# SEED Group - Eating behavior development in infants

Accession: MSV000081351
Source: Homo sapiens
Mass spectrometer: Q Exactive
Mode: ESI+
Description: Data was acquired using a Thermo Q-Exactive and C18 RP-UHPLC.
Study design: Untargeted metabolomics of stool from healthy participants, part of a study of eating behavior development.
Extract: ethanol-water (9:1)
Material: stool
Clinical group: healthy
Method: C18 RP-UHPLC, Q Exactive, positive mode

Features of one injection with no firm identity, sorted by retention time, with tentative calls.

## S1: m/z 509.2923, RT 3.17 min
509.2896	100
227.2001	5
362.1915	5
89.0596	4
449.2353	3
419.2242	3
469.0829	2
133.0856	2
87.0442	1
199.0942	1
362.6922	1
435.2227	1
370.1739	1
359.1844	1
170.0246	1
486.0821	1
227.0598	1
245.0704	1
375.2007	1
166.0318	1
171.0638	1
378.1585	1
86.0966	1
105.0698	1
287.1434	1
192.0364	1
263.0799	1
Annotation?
Fragments with one fitting formula: 105.0698 C8H9+, 89.0596 C4H9O2+, 87.0442 C4H7O2+, 86.0966 C5H12N+. Possible markers: 89.0596 (polyethylene glycol unit).

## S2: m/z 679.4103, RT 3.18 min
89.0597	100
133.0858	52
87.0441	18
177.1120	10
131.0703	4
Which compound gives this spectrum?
Likely HO-PEG15-OH, OCCOCCOCCOCCOCCOCCOCCOCCOCCOCCOCCOCCOCCOCCOCCO (C30H62O16, [M+H]+). Class: Organooxygen compounds.
Peak formulas, by exact mass: 87.0441: C4H7O2+; 89.0597: C4H9O2+ from *CCOCCO; 131.0703: C6H11O3+; 177.1120: C8H17O4+ from *CCOCCOCCOCCO
Structure candidates for C30H62O16 [M+H]+, most likely first: 86% HO-PEG15-OH, OCCOCCOCCOCCOCCOCCOCCOCCOCCOCCOCCOCCOCCOCCOCCO; 14% something else

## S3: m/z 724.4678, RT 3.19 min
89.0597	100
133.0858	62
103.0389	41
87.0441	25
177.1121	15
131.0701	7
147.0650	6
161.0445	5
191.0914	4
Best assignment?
Best ion formula, uncertain: C32H70NO16+.
Peak formulas, by exact mass: 87.0441: C4H7O2+; 89.0597: C4H9O2+; 103.0389: C4H7O3+; 131.0701: C6H11O3+; 147.0650: C6H11O4+; 161.0445: C6H9O5+; 177.1121: C8H17O4+; 191.0914: C8H15O5+
Structure candidates for C32H66O16 [M+NH4]+, most likely first: 11% OCCOCCOCCOCCOCCOCCOCCOCCCCOCCOCCOCCOCCOCCOCCOCCO (in silico); 4% CCOCCOCCOCCOCCOCCOCCOCCOCCOCCOCCOCCOCCOCCOCCOCCO; 85% something else

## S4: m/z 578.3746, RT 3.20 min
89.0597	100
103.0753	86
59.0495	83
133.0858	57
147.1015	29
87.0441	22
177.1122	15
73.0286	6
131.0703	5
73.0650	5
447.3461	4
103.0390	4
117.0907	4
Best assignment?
Likely COCCOCCOCCOCCOCCOCCOCCOCCOCCOCCOCCOCCO (C25H52O13, [M+NH4]+). Class: Organooxygen compounds.
Peak formulas, by exact mass: 59.0495: C3H7O+; 73.0286: C3H5O2+; 73.0650: C4H9O+; 87.0441: C4H7O2+; 89.0597: C4H9O2+; 103.0390: C4H7O3+; 103.0753: C5H11O2+ from *CCOCCOC; 117.0907: C6H13O2+; 131.0703: C6H11O3+; 147.1015: C7H15O3+ from *CCOCCOCCOC; 177.1122: C8H17O4+
Structure candidates for C25H52O13 [M+NH4]+, most likely first: 73% COCCOCCOCCOCCOCCOCCOCCOCCOCCOCCOCCOCCO; 27% something else

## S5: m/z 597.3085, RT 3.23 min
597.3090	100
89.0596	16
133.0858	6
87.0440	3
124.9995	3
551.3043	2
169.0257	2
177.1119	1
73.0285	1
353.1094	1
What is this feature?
Likely formula C25H50O14 ([M+Na]+, ion C25H50NaO14+). Class: Carboxylic acids and derivatives. This ion alone may not settle the call.
Peak formulas, by exact mass: 73.0285: C3H5O2+; 87.0440: C4H7O2+; 89.0596: C4H9O2+; 177.1119: C8H17O4+; 551.3043: C24H48NaO12+ loss of CH2O2; 597.3090: precursor

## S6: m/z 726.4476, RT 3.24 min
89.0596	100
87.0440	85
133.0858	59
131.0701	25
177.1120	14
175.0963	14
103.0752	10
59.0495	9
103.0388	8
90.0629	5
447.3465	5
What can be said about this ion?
Likely formula C31H64O17 ([M+NH4]+, ion C31H68NO17+).
Peak formulas, by exact mass: 59.0495: C3H7O+; 87.0440: C4H7O2+; 89.0596: C4H9O2+; 103.0388: C4H7O3+; 103.0752: C5H11O2+; 131.0701: C6H11O3+; 175.0963: C8H15O4+; 177.1120: C8H17O4+

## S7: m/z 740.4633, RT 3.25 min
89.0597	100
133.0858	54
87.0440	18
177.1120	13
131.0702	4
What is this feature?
Likely HO-PEG16-OH, OCCOCCOCCOCCOCCOCCOCCOCCOCCOCCOCCOCCOCCOCCOCCOCCO (C32H66O17, [M+NH4]+). Class: Organooxygen compounds.
Peak formulas, by exact mass: 87.0440: C4H7O2+; 89.0597: C4H9O2+ from *CCOCCO; 131.0702: C6H11O3+; 177.1120: C8H17O4+ from *CCOCCOCCOCCO
Structure candidates for C32H66O17 [M+NH4]+, most likely first: 84% HO-PEG16-OH, OCCOCCOCCOCCOCCOCCOCCOCCOCCOCCOCCOCCOCCOCCOCCOCCO; 16% something else

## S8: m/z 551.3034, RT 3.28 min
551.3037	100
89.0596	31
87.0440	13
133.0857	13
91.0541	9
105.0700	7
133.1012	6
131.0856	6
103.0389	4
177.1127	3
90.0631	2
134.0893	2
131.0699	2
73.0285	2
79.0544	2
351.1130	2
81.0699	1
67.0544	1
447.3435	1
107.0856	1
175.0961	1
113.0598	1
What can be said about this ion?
Best ion formula, uncertain: C24H48NaO12+. This ion alone may not settle the call.
Peak formulas, by exact mass: 67.0544: C5H7+; 73.0285: C3H5O2+; 79.0544: C6H7+; 81.0699: C6H9+; 87.0440: C4H7O2+; 89.0596: C4H9O2+; 91.0541: C7H7+; 103.0389: C4H7O3+; 105.0700: C8H9+; 107.0856: C8H11+; 113.0598: C6H9O2+; 131.0699: C6H11O3+; 131.0856: C10H11+; 175.0961: C8H15O4+; 177.1127: C8H17O4+; 551.3037: precursor

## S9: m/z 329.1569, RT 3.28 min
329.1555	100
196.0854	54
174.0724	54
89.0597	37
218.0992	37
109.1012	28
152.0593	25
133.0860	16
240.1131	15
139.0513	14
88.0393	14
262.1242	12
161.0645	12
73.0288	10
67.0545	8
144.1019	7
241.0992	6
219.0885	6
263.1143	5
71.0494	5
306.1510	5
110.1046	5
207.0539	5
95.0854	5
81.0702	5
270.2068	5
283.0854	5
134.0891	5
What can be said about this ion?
Best ion formula, uncertain: C14H26NaO7+. The call may need more than this one scan.
Peak formulas, by exact mass: 67.0545: C5H7+; 71.0494: C4H7O+; 73.0288: C3H5O2+; 81.0702: C6H9+; 89.0597: C4H9O2+; 95.0854: C7H11+; 109.1012: C8H13+; 329.1555: precursor

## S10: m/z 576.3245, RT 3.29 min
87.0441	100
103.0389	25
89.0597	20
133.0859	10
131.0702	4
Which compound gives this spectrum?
Tentatively CC(=O)OCCOCCOCCOCCOCCOCCOCCOCCOCCOCCOCC(=O)O (C24H46O14, [M+NH4]+). Class: Carboxylic acids and derivatives.
Peak formulas, by exact mass: 87.0441: C4H7O2+; 89.0597: C4H9O2+; 103.0389: C4H7O3+; 131.0702: C6H11O3+
Structure candidates for C24H46O14 [M+NH4]+, most likely first: 52% CC(=O)OCCOCCOCCOCCOCCOCCOCCOCCOCCOCCOCC(=O)O; 6% O=CCOCCOCCOCCOCCOCCOCCOCCOCCOCCOCCOCC(=O)O; 42% something else

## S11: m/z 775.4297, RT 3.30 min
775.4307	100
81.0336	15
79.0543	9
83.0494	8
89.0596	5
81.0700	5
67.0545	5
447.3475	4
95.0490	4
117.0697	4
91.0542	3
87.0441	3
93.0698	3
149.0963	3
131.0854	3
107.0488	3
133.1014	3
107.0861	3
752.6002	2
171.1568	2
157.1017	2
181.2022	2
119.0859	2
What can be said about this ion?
Fragments with one fitting formula: 157.1017 C12H13+, 149.0963 C10H13O+, 131.0854 C10H11+, 119.0859 C9H11+, 117.0697 C9H9+, 107.0861 C8H11+, 93.0698 C7H9+, 91.0542 C7H7+, 89.0596 C4H9O2+, 87.0441 C4H7O2+, 83.0494 C5H7O+, 81.0700 C6H9+, 81.0336 C5H5O+, 79.0543 C6H7+, 67.0545 C5H7+. Possible markers: 91.0542 (benzyl or tropylium), 89.0596 (polyethylene glycol unit).

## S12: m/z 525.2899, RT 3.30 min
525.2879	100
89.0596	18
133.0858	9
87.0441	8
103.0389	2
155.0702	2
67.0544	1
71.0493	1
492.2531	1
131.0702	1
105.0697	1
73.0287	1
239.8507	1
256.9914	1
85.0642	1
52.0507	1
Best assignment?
Likely formula C24H44O12 ([M+H]+, ion C24H45O12+).
Peak formulas, by exact mass: 67.0544: C5H7+; 71.0493: C4H7O+; 73.0287: C3H5O2+; 85.0642: C5H9O+; 87.0441: C4H7O2+; 89.0596: C4H9O2+; 103.0389: C4H7O3+; 105.0697: C8H9+; 131.0702: C6H11O3+; 155.0702: C8H11O3+; 525.2879: precursor

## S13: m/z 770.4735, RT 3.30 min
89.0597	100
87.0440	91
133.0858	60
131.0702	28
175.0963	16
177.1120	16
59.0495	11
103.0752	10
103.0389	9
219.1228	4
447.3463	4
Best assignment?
Best ion formula, uncertain: C33H72NO18+.
Peak formulas, by exact mass: 59.0495: C3H7O+; 87.0440: C4H7O2+; 89.0597: C4H9O2+; 103.0389: C4H7O3+; 103.0752: C5H11O2+; 131.0702: C6H11O3+; 175.0963: C8H15O4+; 177.1120: C8H17O4+; 219.1228: C10H19O5+

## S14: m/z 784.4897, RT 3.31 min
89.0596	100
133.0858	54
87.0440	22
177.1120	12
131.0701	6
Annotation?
Likely HO-PEG17-OH, OCCOCCOCCOCCOCCOCCOCCOCCOCCOCCOCCOCCOCCOCCOCCOCCOCCO (C34H70O18, [M+NH4]+). Class: Organooxygen compounds.
Peak formulas, by exact mass: 87.0440: C4H7O2+; 89.0596: C4H9O2+ from *CCOCCO; 131.0701: C6H11O3+; 177.1120: C8H17O4+ from *CCOCCOCCOCCO
Structure candidates for C34H70O18 [M+NH4]+, most likely first: 87% HO-PEG17-OH, OCCOCCOCCOCCOCCOCCOCCOCCOCCOCCOCCOCCOCCOCCOCCOCCOCCO; 13% something else

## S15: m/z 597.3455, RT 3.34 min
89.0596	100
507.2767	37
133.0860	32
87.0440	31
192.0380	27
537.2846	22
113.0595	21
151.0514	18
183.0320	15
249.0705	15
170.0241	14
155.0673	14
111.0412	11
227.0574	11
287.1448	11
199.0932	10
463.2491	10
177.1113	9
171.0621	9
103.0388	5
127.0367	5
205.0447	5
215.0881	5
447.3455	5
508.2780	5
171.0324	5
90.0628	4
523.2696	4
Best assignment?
Fragments with one fitting formula: 103.0388 C4H7O3+, 89.0596 C4H9O2+, 87.0440 C4H7O2+. Possible markers: 89.0596 (polyethylene glycol unit).

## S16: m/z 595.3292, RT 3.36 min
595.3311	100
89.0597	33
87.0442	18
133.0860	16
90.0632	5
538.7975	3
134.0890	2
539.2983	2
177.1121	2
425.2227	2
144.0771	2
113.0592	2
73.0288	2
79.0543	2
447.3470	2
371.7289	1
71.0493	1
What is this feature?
Likely formula C26H52O13 ([M+Na]+, ion C26H52NaO13+). This ion alone may not settle the call.
Peak formulas, by exact mass: 71.0493: C4H7O+; 73.0288: C3H5O2+; 79.0543: C6H7+; 87.0442: C4H7O2+; 89.0597: C4H9O2+; 113.0592: C6H9O2+; 177.1121: C8H17O4+; 595.3311: precursor

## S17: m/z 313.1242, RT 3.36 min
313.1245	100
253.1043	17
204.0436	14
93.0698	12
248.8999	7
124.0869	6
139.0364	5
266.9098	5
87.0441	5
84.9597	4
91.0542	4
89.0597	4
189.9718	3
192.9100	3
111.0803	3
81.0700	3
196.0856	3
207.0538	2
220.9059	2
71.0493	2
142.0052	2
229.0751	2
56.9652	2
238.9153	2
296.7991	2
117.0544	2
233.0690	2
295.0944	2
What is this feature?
Losses from the precursor: C2H4O2 to 253.1043. Fragments with one fitting formula: 117.0544 C5H9O3+, 93.0698 C7H9+, 91.0542 C7H7+, 89.0597 C4H9O2+, 87.0441 C4H7O2+, 81.0700 C6H9+, 71.0493 C4H7O+. Possible markers: 91.0542 (benzyl or tropylium), 89.0597 (polyethylene glycol unit).

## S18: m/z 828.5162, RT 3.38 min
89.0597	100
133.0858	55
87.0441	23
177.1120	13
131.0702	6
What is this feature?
Likely OCCOCCOCCOCCOCCOCCOCCOCCOCCOCCOCCOCCOCCOCCOCCOCCOCCOCCO (C36H74O19, [M+NH4]+). Class: Organooxygen compounds.
Peak formulas, by exact mass: 87.0441: C4H7O2+; 89.0597: C4H9O2+ from *CCOCCO; 131.0702: C6H11O3+; 177.1120: C8H17O4+ from *CCOCCOCCOCCO
Structure candidates for C36H74O19 [M+NH4]+, most likely first: 70% OCCOCCOCCOCCOCCOCCOCCOCCOCCOCCOCCOCCOCCOCCOCCOCCOCCOCCO; 30% something else

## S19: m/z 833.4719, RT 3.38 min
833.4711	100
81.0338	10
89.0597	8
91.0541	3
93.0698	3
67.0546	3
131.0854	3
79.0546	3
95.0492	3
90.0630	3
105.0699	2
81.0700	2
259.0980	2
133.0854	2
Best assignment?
Tentatively OCCOCCOCCOCCOCCOCCOCCOCCOCCOCCOCCOCCOCCOCCOCCOCCOCCOCCO (C36H74O19, [M+Na]+). Class: Organooxygen compounds. This ion alone may not settle the call.
Peak formulas, by exact mass: 67.0546: C5H7+; 79.0546: C6H7+; 81.0338: C5H5O+; 81.0700: C6H9+; 89.0597: C4H9O2+; 91.0541: C7H7+; 93.0698: C7H9+; 95.0492: C6H7O+; 105.0699: C8H9+; 131.0854: C10H11+; 833.4711: precursor
